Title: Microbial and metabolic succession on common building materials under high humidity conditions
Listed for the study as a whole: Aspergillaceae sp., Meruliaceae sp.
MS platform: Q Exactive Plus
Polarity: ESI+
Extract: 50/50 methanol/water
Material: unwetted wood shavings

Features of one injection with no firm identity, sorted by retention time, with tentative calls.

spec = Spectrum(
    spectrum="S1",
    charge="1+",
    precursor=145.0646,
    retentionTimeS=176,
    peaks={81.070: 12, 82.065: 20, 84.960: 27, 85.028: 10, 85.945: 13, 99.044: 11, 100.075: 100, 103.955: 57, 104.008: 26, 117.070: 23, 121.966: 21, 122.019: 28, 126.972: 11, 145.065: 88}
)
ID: Tentative composition C10H9O+. The call may need more than this one scan. Some main peaks are unassigned, so the spectrum may be mixed.

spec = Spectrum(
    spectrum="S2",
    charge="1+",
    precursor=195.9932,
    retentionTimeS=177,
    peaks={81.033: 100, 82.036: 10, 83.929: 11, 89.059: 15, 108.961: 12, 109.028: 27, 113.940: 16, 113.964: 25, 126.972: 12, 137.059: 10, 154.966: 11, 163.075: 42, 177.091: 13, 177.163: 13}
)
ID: No formula scored well. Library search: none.

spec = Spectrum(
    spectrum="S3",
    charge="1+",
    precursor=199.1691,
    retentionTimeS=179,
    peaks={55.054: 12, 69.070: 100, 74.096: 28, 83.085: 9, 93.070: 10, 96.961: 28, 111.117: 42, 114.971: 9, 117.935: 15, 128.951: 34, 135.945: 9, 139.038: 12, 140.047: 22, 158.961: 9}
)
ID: Likely formula C12H22O2 ([M+H]+, ion C12H23O2+).
Annotated peaks: 55.054 C4H7+; 69.070 C5H9+; 83.085 C6H11+; 93.070 C7H9+; 111.117 C8H15+ (C4H8O2 lost)

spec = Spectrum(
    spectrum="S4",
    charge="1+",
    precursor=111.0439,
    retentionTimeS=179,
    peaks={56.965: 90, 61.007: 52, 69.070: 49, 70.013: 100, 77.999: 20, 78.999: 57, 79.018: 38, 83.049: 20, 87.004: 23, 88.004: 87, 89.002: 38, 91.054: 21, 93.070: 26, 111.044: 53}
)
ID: Composition C6H7O2+; not identified further. May be an in-source fragment. Some main peaks are unassigned, so the spectrum may be mixed.

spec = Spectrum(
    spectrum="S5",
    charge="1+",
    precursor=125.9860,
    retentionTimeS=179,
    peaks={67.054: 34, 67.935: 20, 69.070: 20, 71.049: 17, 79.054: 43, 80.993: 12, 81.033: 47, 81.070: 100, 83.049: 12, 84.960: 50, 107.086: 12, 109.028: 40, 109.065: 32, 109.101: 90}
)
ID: No formula scored well. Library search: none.

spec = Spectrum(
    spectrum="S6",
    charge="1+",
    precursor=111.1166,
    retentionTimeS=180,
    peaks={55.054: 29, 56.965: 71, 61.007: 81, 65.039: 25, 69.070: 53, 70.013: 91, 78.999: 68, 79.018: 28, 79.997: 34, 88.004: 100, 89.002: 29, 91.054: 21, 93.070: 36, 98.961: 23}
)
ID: Composition C8H15+; not identified further. May be an in-source fragment. Some main peaks are unassigned, so the spectrum may be mixed.

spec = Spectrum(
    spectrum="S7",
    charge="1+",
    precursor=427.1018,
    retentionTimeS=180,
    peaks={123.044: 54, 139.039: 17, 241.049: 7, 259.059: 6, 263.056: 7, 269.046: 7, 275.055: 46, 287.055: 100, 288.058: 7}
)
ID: Likely formula C22H18O9 ([M+H]+, ion C22H19O9+).
Annotated peaks: 123.044 C7H7O2+; 139.039 C7H7O3+; 241.049 C14H9O4+; 259.059 C14H11O5+; 263.056 C13H11O6+; 275.055 C14H11O6+; 287.055 C15H11O6+

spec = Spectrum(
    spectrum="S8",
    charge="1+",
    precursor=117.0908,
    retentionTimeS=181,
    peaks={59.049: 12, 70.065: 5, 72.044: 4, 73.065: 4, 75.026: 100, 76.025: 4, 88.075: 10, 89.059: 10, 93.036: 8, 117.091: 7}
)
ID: Tentative composition C6H13O2+. A better scan would help confirm this. Some main peaks are unassigned, so the spectrum may be mixed.

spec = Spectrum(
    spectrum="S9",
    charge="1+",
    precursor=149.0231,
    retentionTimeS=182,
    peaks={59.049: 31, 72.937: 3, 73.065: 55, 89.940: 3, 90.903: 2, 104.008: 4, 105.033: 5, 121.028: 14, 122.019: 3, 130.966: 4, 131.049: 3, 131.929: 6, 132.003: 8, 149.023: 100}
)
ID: Tentative composition C8H5O3+. The call may need more than this one scan.

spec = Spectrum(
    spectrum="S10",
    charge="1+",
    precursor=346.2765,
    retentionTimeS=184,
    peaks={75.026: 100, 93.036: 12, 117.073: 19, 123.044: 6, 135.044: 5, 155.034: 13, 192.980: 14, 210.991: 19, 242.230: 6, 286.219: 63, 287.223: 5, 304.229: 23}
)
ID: Precursor loses C3H6 to 304.229. Low-mass fragments fit 123.044 C7H7O2+. Candidate ion formulas, none certain: C19H40NO2S+ (58% of fragment height). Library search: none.

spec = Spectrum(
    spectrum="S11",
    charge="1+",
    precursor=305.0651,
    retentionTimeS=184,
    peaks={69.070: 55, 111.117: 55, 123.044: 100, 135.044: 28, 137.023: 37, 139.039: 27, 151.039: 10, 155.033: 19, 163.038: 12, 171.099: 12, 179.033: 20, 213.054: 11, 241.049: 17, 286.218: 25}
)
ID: Likely formula C15H12O7 ([M+H]+, ion C15H13O7+).
Annotated peaks: 123.044 C7H7O2+; 135.044 C8H7O2+; 137.023 C7H5O3+; 139.039 C7H7O3+; 151.039 C8H7O3+; 155.033 C7H7O4+; 163.038 C9H7O3+; 179.033 C9H7O4+; 213.054 C13H9O3+ (C2H4O4 lost); 241.049 C14H9O4+ (CH2O2 + H2O lost)

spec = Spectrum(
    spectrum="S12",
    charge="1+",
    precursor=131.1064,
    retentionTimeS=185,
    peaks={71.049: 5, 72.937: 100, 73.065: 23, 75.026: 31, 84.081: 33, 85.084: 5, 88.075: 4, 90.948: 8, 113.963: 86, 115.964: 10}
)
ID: Low-mass fragments fit 84.081 C5H10N+, 73.065 C4H9O+. No formula scored well. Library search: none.

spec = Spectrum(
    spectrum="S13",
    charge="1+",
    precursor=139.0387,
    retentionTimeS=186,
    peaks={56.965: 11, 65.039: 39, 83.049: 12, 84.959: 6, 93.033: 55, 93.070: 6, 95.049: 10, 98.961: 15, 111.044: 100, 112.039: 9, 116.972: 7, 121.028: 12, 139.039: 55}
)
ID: Tentatively 3,4-Dihydroxybenzaldehyde, O=Cc1ccc(O)c(O)c1 (C7H6O3, [M+H]+).
Annotated peaks: 65.039 C5H5+ (C2H2O3 lost); 83.049 C5H7O+ (C2O2 lost); 93.033 C6H5O+ (CH2O2 lost); 95.049 C6H7O+ (CO2 lost); 111.044 C6H7O2+ (CO lost); 121.028 C7H5O2+ (H2O lost); 139.039 C7H7O3+ (precursor)
Structure candidates for C7H6O3 [M+H]+, most likely first: 3,4-Dihydroxybenzaldehyde, O=Cc1ccc(O)c(O)c1 (60%); 2,3-Dihydroxybenzaldehyde, O=Cc1cccc(O)c1O (6%); 2,5-Dihydroxybenzaldehyde, O=Cc1cc(O)ccc1O (4%); none of these (30%)

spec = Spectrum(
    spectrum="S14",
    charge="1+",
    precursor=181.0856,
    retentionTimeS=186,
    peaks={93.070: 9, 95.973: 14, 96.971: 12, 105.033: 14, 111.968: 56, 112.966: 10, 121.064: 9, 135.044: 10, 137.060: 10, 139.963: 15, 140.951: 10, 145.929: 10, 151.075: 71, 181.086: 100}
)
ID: Likely formula C10H12O3 ([M+H]+, ion C10H13O3+).

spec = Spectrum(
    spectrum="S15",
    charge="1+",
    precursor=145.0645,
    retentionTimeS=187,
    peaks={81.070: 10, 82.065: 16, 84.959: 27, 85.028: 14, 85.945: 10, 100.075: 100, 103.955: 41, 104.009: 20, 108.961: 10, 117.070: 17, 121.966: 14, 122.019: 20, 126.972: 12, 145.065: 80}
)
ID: Tentative composition C10H9O+. The call may need more than this one scan. Some main peaks are unassigned, so the spectrum may be mixed.

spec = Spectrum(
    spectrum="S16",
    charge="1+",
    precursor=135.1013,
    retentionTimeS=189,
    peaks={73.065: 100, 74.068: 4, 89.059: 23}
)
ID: [M+H]+ of C6H14O3, probably 2-(2-Ethoxyethoxy)ethanol, CCOCCOCCO. Class: Organooxygen compounds.
Annotated peaks: 73.065 C4H9O+ (C2H6O2 lost); 89.059 C4H9O2+ (C2H6O lost)
Structure candidates for C6H14O3 [M+H]+, most likely first: 2-(2-Ethoxyethoxy)ethanol, CCOCCOCCO (80%); none of these (20%)

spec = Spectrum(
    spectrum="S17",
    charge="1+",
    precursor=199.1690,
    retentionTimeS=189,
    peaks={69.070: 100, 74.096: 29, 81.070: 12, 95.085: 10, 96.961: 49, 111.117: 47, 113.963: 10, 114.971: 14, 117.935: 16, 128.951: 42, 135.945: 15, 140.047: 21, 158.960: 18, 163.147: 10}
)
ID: Likely formula C12H22O2 ([M+H]+, ion C12H23O2+). Some main peaks are unassigned, so the spectrum may be mixed.

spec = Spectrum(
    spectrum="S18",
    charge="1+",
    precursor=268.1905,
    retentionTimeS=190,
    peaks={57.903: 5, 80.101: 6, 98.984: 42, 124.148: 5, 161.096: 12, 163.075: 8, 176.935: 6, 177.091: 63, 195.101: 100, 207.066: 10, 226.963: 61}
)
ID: Composition C15H26NO3+; not identified further. Some main peaks are unassigned, so the spectrum may be mixed.

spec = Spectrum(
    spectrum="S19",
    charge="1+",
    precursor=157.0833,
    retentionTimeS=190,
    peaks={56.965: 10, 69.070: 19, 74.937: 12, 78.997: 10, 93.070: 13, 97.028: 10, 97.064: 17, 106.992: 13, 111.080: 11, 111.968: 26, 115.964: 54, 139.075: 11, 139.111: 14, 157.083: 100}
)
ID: Tentative composition C6H14NaO3+. A better scan would help confirm this. Some main peaks are unassigned, so the spectrum may be mixed.

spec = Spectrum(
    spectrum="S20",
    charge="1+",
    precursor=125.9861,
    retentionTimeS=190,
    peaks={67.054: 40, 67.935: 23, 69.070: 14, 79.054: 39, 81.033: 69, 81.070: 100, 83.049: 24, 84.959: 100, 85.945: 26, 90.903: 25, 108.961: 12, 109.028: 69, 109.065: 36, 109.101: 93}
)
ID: No formula scored well. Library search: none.

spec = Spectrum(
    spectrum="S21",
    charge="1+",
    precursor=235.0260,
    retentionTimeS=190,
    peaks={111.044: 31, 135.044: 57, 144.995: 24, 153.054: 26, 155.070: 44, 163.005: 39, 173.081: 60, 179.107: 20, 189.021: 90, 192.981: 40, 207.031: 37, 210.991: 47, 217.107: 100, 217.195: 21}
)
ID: Precursor loses CO to 207.031, CH2O2 to 189.021, SO3 to 155.070. Low-mass fragments fit 153.054 C8H9O3+, 111.044 C6H7O2+. No formula scored well. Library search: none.

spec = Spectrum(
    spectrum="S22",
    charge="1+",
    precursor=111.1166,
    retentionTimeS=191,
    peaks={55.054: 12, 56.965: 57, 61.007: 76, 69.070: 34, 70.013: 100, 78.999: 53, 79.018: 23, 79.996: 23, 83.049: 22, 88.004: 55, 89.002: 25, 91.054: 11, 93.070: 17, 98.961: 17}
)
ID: Tentative composition C8H15+. May be an in-source fragment. Some main peaks are unassigned, so the spectrum may be mixed.

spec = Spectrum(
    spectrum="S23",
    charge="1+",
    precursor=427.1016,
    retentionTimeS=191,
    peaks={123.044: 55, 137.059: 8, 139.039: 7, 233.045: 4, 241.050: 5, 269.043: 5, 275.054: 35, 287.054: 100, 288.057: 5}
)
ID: Likely formula C22H18O9 ([M+H]+, ion C22H19O9+).
Annotated peaks: 123.044 C7H7O2+; 137.059 C8H9O2+; 139.039 C7H7O3+; 233.045 C12H9O5+; 241.050 C14H9O4+; 269.043 C15H9O5+; 275.054 C14H11O6+; 287.054 C15H11O6+

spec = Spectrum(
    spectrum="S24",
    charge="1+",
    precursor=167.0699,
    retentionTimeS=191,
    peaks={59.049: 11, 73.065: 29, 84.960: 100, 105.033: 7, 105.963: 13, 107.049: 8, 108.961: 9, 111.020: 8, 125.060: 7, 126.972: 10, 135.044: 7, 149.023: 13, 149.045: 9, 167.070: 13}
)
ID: Likely formula C9H10O3 ([M+H]+, ion C9H11O3+). Some main peaks are unassigned, so the spectrum may be mixed.

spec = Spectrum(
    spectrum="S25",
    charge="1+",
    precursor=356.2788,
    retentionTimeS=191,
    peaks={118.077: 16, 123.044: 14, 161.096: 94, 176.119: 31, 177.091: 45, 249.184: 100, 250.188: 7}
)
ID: Tentative composition C20H38NO4+.
Annotated peaks: 118.077 C9H10+•; 123.044 C7H7O2+; 161.096 C11H13O+; 176.119 C12H16O+•; 177.091 C11H13O2+

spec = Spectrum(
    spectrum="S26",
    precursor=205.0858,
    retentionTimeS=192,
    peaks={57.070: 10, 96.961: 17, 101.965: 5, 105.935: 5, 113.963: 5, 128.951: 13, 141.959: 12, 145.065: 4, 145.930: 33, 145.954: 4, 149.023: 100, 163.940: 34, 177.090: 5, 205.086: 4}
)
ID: Tentatively Monobutyl phthalate, CCCCOC(=O)c1ccccc1C(=O)O (C12H14O4, [M+H-H2O]+). Some main peaks are unassigned, so the spectrum may be mixed.

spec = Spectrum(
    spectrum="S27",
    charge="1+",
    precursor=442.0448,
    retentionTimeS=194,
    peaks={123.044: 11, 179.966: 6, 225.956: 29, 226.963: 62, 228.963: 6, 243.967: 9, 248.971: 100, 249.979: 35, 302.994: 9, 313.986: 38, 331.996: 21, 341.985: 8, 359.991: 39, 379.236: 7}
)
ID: Likely inorganic or metal-containing ion.

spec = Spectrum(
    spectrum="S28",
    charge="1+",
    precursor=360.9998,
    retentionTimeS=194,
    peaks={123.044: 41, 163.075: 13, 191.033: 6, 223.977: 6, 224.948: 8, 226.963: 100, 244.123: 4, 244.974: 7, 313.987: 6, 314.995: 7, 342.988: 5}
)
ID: Low-mass fragments fit 123.044 C7H7O2+. Candidate ion formulas, none certain: C16H12Cl2NaO4+ (83% of fragment height). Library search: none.

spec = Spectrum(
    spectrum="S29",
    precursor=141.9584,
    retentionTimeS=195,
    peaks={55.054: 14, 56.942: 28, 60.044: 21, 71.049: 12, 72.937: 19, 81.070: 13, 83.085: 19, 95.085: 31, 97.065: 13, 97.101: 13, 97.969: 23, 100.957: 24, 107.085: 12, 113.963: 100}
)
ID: Likely iron adduct ion: FeC3H4NO2+.
